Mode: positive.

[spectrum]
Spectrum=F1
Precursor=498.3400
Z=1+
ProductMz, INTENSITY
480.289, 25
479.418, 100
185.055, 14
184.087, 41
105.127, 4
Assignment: Ion formula probably C27H48NO7+. Some main peaks are unassigned, so the spectrum may be mixed. Elutes at 443 s.

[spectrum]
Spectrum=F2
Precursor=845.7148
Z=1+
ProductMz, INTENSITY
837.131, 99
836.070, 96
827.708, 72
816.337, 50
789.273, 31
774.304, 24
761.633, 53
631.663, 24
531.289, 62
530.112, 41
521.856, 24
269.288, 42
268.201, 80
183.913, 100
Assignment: Losses from the precursor: H2O to 827.708. Ion formula probably C48H97N2O9+. Some main peaks are unassigned, so the spectrum may be mixed. Elutes at 1383 s.

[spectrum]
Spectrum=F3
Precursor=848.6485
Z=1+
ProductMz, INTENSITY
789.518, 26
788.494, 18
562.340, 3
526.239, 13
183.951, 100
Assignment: Ion formula probably C50H91NO7P+. This scan alone may not settle the call. Some main peaks are unassigned, so the spectrum may be mixed. Elutes at 1350 s.

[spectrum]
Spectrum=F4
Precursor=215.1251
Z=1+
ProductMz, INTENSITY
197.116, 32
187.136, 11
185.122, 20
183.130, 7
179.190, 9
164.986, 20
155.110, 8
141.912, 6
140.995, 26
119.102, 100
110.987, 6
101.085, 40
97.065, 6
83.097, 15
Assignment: Losses from the precursor: H2O to 197.116. Elutes at 169 s.

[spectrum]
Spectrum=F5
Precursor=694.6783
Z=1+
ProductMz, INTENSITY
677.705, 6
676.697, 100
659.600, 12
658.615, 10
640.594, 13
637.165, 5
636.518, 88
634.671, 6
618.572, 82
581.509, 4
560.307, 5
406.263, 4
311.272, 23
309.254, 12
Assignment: Reads as inorganic or metal-containing ion. Elutes at 1483 s.

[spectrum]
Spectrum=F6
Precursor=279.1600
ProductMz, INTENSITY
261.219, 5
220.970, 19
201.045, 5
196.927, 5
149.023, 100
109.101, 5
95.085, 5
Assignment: Ranked ion formulas (unconfirmed): C13H27O4S+ 0.18. Elutes at 215 s.

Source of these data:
Source: Homo sapiens
Instrument: LTQ Velos ETD
Method: LC-MS/MS lipidomics, positive mode
Material: blood plasma
Clinical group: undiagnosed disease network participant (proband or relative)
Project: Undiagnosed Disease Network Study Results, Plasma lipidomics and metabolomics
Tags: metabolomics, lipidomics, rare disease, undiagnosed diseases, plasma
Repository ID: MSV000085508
